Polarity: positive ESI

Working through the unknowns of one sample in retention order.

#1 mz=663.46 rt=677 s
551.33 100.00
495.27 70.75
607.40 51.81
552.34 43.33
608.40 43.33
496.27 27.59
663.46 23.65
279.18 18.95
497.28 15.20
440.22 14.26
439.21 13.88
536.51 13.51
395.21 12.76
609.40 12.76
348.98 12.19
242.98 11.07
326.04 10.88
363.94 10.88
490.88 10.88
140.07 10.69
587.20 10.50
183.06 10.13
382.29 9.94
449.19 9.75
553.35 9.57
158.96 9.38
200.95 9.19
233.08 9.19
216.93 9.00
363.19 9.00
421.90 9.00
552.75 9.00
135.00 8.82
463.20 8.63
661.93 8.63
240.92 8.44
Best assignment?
Tentatively Tris(2,4-di-tert-butylphenyl)phosphate, CC(C)(C)c1ccc(OP(=O)(Oc2ccc(C(C)(C)C)cc2C(C)(C)C)Oc2ccc(C(C)(C)C)cc2C(C)(C)C)c(C(C)(C)C)c1 or a related isomer (C42H63O4P, [M+H]+).
Chance of each structure for C42H63O4P [M+H]+: Tris(2,4-di-tert-butylphenyl)phosphate, CC(C)(C)c1ccc(OP(=O)(Oc2ccc(C(C)(C)C)cc2C(C)(C)C)Oc2ccc(C(C)(C)C)cc2C(C)(C)C)c(C(C)(C)C)c1 0.43 | tris(2,6-ditert-butylphenyl) phosphate, CC(C)(C)c1cccc(C(C)(C)C)c1OP(=O)(Oc1c(C(C)(C)C)cccc1C(C)(C)C)Oc1c(C(C)(C)C)cccc1C(C)(C)C 0.06 | none of these 0.51

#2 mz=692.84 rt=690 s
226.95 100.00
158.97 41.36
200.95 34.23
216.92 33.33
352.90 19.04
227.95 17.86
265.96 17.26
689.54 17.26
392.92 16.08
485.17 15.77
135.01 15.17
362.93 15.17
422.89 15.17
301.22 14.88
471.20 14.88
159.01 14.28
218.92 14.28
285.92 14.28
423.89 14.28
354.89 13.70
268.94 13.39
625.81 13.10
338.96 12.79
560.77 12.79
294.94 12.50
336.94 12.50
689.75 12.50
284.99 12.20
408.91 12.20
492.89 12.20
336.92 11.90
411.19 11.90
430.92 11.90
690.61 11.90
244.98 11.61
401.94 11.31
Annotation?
Reads as inorganic or metal-containing ion.

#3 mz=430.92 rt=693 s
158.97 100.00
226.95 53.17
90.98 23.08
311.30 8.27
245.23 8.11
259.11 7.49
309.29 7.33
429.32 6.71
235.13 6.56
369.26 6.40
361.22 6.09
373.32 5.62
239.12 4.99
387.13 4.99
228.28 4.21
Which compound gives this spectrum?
Reads as salt cluster ion (C6H6O12Na7+).

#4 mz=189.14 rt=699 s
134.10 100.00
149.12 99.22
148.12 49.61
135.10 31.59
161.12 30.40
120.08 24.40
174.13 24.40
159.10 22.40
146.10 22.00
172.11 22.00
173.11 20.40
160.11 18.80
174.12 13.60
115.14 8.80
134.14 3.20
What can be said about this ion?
Best ion formula, uncertain: C12H17N2+. A better scan would help confirm this.

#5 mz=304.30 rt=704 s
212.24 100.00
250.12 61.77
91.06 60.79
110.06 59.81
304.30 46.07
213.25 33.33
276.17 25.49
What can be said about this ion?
Tentatively Benzododecinium, CCCCCCCCCCCC[N+](C)(C)Cc1ccccc1 or a related isomer (C21H38N, [M]+).

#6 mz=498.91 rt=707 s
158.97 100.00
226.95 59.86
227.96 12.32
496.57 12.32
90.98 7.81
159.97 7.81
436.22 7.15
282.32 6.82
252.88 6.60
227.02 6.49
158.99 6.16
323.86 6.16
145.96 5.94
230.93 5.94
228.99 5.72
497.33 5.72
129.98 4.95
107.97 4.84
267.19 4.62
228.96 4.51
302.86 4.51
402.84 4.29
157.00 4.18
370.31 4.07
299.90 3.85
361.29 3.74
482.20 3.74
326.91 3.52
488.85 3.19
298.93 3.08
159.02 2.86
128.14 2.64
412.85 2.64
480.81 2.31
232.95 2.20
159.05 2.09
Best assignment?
Reads as inorganic or metal-containing ion.

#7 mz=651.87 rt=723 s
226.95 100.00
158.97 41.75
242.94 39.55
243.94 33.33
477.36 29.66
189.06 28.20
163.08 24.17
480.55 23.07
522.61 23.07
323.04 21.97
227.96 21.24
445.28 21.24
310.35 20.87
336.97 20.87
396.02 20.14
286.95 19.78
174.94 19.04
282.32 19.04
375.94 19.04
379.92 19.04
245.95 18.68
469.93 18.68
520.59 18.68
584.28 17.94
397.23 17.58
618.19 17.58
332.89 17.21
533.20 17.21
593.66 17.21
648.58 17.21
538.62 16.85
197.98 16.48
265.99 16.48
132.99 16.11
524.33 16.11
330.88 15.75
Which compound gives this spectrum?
Reads as inorganic or metal-containing ion.

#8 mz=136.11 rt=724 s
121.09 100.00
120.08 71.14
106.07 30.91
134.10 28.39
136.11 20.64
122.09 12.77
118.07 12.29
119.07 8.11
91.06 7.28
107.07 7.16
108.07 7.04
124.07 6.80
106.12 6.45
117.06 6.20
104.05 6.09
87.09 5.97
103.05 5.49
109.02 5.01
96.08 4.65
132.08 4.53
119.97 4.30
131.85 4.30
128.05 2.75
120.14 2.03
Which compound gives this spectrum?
The ion is C9H14N+.
